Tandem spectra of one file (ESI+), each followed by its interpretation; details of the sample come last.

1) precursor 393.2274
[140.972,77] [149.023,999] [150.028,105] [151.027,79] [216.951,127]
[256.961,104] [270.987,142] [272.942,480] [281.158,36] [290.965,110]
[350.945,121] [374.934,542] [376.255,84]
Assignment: Ion C22H33O6+, likely [M+H]+ of C22H32O6; structure open. Retention 18.6 min.

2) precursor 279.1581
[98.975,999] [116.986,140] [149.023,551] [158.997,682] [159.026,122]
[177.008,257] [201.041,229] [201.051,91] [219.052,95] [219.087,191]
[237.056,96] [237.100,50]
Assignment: Reads as calcium adduct ion (CaC10H27N2O4+). Confidence 0.73. Retention 11.0 min.

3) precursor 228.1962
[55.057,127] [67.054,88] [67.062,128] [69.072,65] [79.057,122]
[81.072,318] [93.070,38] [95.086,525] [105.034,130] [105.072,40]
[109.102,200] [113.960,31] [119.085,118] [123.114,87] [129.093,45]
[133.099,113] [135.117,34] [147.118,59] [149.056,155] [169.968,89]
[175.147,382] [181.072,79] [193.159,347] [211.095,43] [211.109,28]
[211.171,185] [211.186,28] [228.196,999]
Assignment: Ion formula C13H26NO2+; adduct and structure open. This scan alone may not settle the call. Retention 18.0 min.

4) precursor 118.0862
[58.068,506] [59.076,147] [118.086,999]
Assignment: Ion formula C5H12NO2+; adduct and structure open. Retention 18.1 min.

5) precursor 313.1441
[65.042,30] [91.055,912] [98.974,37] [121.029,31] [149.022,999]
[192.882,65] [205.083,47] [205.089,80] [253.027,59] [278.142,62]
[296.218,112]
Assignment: [M+H]+ of C19H20O4; probably Benzyl butyl phthalate, CCCCOC(=O)c1ccccc1C(=O)OCc1ccccc1 or a near isomer. Likely class: Benzene and substituted derivatives. This scan alone may not settle the call. Confidence 0.74. Retention 18.3 min.
Fragment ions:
  91.055 = C7H7+
  149.022 = C8H5O3+
Candidates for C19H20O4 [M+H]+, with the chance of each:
  Benzyl butyl phthalate, CCCCOC(=O)c1ccccc1C(=O)OCc1ccccc1: 47%
  Neopentyl glycol dibenzoate, CC(C)(COC(=O)c1ccccc1)COC(=O)c1ccccc1: 20%
  something else: 33%

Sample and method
Run type: pooled QC
Dataset: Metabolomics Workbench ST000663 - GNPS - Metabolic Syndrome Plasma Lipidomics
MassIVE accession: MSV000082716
